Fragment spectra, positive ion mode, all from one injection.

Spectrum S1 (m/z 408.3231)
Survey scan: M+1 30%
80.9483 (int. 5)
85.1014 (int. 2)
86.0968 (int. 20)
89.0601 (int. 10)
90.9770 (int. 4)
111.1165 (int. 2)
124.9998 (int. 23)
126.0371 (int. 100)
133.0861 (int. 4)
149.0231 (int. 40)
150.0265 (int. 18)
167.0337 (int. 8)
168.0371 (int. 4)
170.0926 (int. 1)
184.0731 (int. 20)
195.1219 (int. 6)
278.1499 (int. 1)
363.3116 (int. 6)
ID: The ion is C21H47NO4P+. RT 123 s. Energy setting: 25.

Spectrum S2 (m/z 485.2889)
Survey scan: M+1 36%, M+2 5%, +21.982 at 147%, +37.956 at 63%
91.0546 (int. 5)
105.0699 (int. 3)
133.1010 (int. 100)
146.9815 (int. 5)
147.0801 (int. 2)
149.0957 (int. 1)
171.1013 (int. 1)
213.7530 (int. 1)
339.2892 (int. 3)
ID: Likely CCCc1ccc(C2OC(C(O)CO)C3OC(c4ccc(CCC)cc4)OC(CCC)C3O2)cc1 (C29H40O6, [M+H]+). Confidence 0.86. RT 124 s. Energy setting: 25.
Possible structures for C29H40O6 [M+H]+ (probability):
- CCCc1ccc(C2OC(C(O)CO)C3OC(c4ccc(CCC)cc4)OC(CCC)C3O2)cc1, p=0.86
- other, p=0.14
Peak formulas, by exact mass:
- 133.1010: C10H13+
- 91.0546: C7H7+ benzyl/tropylium

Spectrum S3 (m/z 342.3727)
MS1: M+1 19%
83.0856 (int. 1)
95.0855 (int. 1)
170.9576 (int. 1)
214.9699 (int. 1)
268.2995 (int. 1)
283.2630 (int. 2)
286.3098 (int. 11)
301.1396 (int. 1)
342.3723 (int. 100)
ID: Best ion formula, uncertain: C22H48NO+. Confidence 0.84. RT 125 s. Energy setting: 25.
Peak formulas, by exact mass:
- 342.3723: precursor
- 286.3098: C18H40NO+ (loss of C4H8)
- 268.2995: C18H38N+ (loss of C4H10O)
- 95.0855: C7H11+
- 83.0856: C6H11+

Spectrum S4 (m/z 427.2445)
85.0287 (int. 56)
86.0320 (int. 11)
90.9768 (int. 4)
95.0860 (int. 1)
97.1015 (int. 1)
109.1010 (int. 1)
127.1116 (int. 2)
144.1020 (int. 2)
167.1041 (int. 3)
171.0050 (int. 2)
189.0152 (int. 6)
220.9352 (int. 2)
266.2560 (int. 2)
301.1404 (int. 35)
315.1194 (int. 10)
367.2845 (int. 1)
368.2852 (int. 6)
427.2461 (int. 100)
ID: Likely formula C24H36O5 ([M+Na]+, ion C24H36NaO5+). Confidence 0.90. The spectrum may be mixed. RT 127 s. Energy setting: 25.
Possible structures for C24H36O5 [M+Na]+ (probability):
- 2-O-octanoyl 1-O-octyl benzene-1,2-dicarboxylate, CCCCCCCCOC(=O)c1ccccc1C(=O)OC(=O)CCCCCCC, p=0.35
- CCCCC(CC)COC(=O)c1ccccc1C(=O)OCC(CC)CCC(C)=O (in silico), p=0.04
- other, p=0.61
Peak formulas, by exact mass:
- 427.2461: precursor
- 301.1404: C16H22NaO4+
- 189.0152: C8H6NaO4+
- 167.1041: C8H16NaO2+
- 85.0287: C4H5O2+

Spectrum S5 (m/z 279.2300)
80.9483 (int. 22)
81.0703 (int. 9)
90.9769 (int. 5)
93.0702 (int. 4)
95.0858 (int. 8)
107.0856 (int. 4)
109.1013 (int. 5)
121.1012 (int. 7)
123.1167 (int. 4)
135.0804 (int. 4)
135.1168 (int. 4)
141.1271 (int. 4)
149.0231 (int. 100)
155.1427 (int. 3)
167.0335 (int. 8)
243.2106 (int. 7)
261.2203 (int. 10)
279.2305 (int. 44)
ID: The ion is C18H31O2+. Some main peaks are unassigned, so the spectrum may be mixed. The spectrum may be mixed. RT 127 s. Energy setting: 25.

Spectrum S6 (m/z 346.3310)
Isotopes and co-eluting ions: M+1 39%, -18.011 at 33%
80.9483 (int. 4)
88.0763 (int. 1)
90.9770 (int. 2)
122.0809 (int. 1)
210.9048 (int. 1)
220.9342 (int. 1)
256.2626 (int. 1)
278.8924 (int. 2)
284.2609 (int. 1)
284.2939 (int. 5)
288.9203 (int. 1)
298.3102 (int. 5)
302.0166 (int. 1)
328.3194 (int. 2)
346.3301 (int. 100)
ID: The ion is C20H44NO3+. RT 127 s. Energy setting: 25.

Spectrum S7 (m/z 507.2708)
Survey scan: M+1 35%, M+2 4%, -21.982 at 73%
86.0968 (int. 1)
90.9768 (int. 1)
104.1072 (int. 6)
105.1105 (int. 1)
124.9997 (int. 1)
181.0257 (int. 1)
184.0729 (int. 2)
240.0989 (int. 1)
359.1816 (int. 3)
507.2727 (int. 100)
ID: Low-mass fragments fit 104.1072 C5H14NO+, 86.0968 C5H12N+. Commonly read as 104.1072 (choline), though other structures fit. RT 128 s. Energy setting: 25.

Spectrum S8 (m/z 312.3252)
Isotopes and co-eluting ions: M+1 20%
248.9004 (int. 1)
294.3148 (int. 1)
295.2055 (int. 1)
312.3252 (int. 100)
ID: Best ion formula, uncertain: C20H42NO+. This scan alone may not settle the call. RT 128 s. Energy setting: 25.

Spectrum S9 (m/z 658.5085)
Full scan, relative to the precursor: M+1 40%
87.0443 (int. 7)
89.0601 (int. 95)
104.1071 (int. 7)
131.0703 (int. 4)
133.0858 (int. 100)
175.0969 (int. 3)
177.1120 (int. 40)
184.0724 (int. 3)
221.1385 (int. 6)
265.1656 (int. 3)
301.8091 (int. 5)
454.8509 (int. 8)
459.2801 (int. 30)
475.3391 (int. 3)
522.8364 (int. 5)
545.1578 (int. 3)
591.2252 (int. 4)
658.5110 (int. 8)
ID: Likely formula C33H68O11 ([M+NH4]+, ion C33H72NO11+). Confidence 0.76. RT 128 s. Energy setting: 25.
Possible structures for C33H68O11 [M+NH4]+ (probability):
- C13-Alcohol-10-ethoxylate, CCCCCCCCCCCCCOCCOCCOCCOCCOCCOCCOCCOCCOCCOCCO, p=0.23
- CCCCCCCCCCCC(C)OCCOCCOCCOCCOCCOCCOCCOCCOCCOCCO, p=0.20
- CC(C)CCCCCCCCCCOCCOCCOCCOCCOCCOCCOCCOCCOCCOCCO, p=0.05
- other, p=0.52
Peak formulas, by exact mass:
- 658.5110: precursor
- 459.2801: C20H43O11+
- 221.1385: C10H21O5+
- 177.1120: C8H17O4+
- 133.0858: C6H13O3+
- 89.0601: C4H9O2+
- 87.0443: C4H7O2+

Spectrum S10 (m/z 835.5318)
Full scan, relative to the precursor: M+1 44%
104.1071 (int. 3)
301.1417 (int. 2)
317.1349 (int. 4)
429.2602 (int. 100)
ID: Best ion formula, uncertain: C48H76NaO10+. Confidence 0.81. RT 128 s. Energy setting: 25.
Peak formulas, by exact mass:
- 429.2602: C24H38NaO5+

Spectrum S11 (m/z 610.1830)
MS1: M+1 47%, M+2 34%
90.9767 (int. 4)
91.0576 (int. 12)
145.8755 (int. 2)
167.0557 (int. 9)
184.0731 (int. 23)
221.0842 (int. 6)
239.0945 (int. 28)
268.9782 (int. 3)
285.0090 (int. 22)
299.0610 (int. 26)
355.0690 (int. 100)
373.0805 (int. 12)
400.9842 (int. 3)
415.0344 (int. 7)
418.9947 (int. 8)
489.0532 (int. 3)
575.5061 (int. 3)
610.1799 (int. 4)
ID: Reads as siloxane background ion. Confidence 0.95. RT 129 s. Energy setting: 25.

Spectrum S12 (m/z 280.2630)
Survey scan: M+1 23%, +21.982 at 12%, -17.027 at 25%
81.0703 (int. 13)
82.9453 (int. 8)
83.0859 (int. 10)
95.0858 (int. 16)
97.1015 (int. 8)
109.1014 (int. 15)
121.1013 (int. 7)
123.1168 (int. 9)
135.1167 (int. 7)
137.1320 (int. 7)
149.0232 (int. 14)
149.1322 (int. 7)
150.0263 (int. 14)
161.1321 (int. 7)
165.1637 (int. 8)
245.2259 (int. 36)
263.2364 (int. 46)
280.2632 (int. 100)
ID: Likely formula C18H33NO ([M+H]+, ion C18H34NO+). Confidence 0.84. RT 130 s. Energy setting: 25.
Peak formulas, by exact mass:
- 280.2632: precursor
- 263.2364: C18H31O+ (loss of NH3)
- 245.2259: C18H29+ (loss of H2O + NH3)
- 165.1637: C12H21+
- 149.1322: C11H17+
- 137.1320: C10H17+
- 135.1167: C10H15+
- 123.1168: C9H15+
- 121.1013: C9H13+
- 109.1014: C8H13+
- 97.1015: C7H13+
- 95.0858: C7H11+
- 83.0859: C6H11+
- 81.0703: C6H9+

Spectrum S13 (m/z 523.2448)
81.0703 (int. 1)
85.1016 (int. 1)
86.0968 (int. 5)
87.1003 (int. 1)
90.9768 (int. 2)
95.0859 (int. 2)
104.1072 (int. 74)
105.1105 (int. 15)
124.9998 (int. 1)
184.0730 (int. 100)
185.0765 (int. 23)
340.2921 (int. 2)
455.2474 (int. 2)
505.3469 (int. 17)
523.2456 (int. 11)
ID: Low-mass fragments fit 104.1072 C5H14NO+, 86.0968 C5H12N+. Commonly read as 104.1072 (choline), though other structures fit. The spectrum may be mixed. RT 130 s. Energy setting: 25.

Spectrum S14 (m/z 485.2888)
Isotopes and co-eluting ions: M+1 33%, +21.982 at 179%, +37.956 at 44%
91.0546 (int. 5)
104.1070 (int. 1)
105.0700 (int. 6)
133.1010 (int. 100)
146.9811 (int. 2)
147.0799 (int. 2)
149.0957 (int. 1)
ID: Likely CCCc1ccc(C2OC(C(O)CO)C3OC(c4ccc(CCC)cc4)OC(CCC)C3O2)cc1 (C29H40O6, [M+H]+). Confidence 0.86. RT 131 s. Energy setting: 25.
Possible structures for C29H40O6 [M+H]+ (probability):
- CCCc1ccc(C2OC(C(O)CO)C3OC(c4ccc(CCC)cc4)OC(CCC)C3O2)cc1, p=0.86
- other, p=0.14
Peak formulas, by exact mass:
- 133.1010: C10H13+
- 105.0700: C8H9+
- 91.0546: C7H7+ benzyl/tropylium

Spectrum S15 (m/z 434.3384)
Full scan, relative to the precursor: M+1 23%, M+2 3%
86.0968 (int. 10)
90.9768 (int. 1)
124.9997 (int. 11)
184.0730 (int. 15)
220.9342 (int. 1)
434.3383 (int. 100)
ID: Likely formula C23H48NO4P ([M+H]+, ion C23H49NO4P+). Confidence 0.82. RT 132 s. Energy setting: 25.
Possible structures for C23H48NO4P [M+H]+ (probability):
- oleylphosphocholine, CCCCCCCCC=CCCCCCCCCOP(=O)([O-])OCC[N+](C)(C)C, p=0.30
- other, p=0.70
Peak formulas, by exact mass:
- 434.3383: precursor
- 184.0730: C5H15NO4P+
- 124.9997: C2H6O4P+
- 86.0968: C5H12N+

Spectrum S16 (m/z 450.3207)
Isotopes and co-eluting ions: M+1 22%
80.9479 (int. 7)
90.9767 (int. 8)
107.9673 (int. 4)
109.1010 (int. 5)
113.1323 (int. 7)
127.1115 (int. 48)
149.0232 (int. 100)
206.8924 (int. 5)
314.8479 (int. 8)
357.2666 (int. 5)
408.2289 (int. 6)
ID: Best ion formula, uncertain: C26H44NO5+. Likely class: Benzene and substituted derivatives. Confidence 0.82. RT 132 s. Energy setting: 25.
Peak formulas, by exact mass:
- 149.0232: C8H5O3+
- 127.1115: C8H15O+
- 113.1323: C8H17+
- 109.1010: C8H13+

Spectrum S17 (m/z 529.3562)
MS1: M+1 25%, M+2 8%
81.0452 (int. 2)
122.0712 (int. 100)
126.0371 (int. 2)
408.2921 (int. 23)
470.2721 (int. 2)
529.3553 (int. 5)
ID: Likely formula C30H49N4O2S ([M]+, ion C30H49N4O2S+). Confidence 0.88. RT 132 s. Energy setting: 25.
Possible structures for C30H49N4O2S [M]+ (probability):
- CCCCCCCCC=CCCCCCCCC(=O)OCCc1sc[n+](Cc2cnc(C)nc2N)c1C (in silico), p=0.14
- other, p=0.86
Peak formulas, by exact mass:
- 529.3553: precursor
- 122.0712: C6H8N3+

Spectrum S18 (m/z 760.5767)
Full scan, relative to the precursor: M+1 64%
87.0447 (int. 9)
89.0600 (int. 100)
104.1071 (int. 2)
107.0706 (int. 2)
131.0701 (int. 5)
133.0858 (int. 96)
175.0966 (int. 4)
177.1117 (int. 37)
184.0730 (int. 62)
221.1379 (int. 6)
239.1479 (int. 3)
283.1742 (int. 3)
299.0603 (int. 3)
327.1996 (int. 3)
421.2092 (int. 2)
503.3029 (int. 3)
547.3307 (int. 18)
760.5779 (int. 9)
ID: Low-mass fragments fit 133.0858 C6H13O3+, 131.0701 C6H11O3+, 89.0600 C4H9O2+, 87.0447 C4H7O2+. Commonly read as 133.0858 (polyethylene glycol unit), 89.0600 (polyethylene glycol unit), though other structures fit. RT 133 s. Energy setting: 25.

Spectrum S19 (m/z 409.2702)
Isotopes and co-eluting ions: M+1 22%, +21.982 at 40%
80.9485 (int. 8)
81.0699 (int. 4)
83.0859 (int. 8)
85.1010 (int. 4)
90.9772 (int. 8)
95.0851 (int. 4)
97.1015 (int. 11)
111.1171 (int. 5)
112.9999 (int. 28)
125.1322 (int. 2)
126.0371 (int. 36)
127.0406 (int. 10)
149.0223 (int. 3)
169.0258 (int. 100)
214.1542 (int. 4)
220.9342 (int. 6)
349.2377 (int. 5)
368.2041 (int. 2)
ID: Low-mass fragments fit 111.1171 C8H15+, 97.1015 C7H13+, 83.0859 C6H11+. RT 134 s. Energy setting: 25.

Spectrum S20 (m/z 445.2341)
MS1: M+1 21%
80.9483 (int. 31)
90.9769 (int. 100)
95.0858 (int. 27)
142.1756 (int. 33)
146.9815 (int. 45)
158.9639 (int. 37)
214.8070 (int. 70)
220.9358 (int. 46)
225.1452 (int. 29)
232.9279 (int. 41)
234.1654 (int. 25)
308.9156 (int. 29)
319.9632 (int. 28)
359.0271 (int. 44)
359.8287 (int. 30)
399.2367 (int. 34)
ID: The ion is C24H38KO5+. This ion alone may not settle the call. RT 135 s. Energy setting: 25.

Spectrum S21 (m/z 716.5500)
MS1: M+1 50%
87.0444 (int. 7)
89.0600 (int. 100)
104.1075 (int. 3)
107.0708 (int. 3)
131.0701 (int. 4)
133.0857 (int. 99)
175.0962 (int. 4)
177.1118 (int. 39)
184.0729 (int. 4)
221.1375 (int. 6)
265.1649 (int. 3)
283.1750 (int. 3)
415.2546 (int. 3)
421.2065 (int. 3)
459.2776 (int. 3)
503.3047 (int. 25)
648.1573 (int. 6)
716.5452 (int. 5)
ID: Likely formula C36H74O12 ([M+NH4]+, ion C36H78NO12+). Likely class: Organooxygen compounds. Confidence 0.77. RT 135 s. Energy setting: 25.
Possible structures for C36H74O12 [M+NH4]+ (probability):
- CCCCCCCCCCCCCCOCCOCCOCCOCCOCCOCCOCCOCCOCCOCCOCCO, p=0.46
- other, p=0.54
Peak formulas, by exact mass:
- 716.5452: precursor
- 177.1118: C8H17O4+
- 175.0962: C8H15O4+
- 133.0857: C6H13O3+
- 131.0701: C6H11O3+
- 89.0600: C4H9O2+
- 87.0444: C4H7O2+

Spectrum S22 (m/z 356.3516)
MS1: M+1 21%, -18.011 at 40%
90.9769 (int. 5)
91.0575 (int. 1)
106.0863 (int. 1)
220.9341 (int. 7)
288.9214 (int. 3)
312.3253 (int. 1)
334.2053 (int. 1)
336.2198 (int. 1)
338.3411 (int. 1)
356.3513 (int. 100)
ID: Best ion formula, uncertain: C22H46NO2+. RT 136 s. Energy setting: 25.

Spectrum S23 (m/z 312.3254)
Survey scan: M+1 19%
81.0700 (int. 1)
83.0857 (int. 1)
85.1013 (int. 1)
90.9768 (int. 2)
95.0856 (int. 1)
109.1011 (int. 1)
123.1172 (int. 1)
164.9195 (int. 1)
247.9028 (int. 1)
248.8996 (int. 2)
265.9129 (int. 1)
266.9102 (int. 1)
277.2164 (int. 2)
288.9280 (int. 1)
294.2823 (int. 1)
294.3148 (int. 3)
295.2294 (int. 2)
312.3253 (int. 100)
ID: The ion is C20H42NO+. RT 136 s. Energy setting: 25.

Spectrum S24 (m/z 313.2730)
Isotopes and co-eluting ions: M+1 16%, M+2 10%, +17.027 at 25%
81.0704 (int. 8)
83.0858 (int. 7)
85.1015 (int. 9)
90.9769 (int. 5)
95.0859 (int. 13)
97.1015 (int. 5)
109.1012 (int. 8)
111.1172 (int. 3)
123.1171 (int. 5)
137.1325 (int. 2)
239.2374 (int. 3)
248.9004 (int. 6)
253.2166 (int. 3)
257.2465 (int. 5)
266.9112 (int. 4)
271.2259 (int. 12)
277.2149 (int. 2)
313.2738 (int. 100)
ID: A weak lead: MG 16:0, C19H38O4, [M+H-H2O]+. Confidence 0.70. RT 137 s. Energy setting: 25.
Peak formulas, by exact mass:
- 313.2738: precursor
- 253.2166: C16H29O2+ (loss of C3H8O)
- 239.2374: C16H31O+ (loss of C3H6O2)
- 137.1325: C10H17+
- 123.1171: C9H15+
- 111.1172: C8H15+
- 109.1012: C8H13+
- 97.1015: C7H13+
- 95.0859: C7H11+
- 85.1015: C6H13+
- 83.0858: C6H11+
- 81.0704: C6H9+

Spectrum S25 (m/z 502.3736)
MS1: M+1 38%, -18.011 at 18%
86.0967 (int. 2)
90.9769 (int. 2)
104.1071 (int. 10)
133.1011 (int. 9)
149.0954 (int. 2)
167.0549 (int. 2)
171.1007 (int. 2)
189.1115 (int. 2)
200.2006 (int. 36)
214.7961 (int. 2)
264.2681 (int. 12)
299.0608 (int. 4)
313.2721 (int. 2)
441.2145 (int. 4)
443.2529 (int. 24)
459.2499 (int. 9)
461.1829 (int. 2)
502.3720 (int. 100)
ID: Low-mass fragments fit 133.1011 C10H13+, 104.1071 C5H14NO+, 86.0967 C5H12N+. Commonly read as 104.1071 (choline), though other structures fit. RT 138 s. Energy setting: 25.

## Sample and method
Species: Homo sapiens
Mass spectrometer: ABI Sciex 6600 TripleTOF
This injection: material: Cultured cells; genotype: circLARP2 knockout; strain: PLC/PRF/5 (PLC) hepatocellular carcinoma cell line; chromatography: HILIC; ACQUITY UPLC BEH Amide (100 x 2.1mm,1.7um)
Project: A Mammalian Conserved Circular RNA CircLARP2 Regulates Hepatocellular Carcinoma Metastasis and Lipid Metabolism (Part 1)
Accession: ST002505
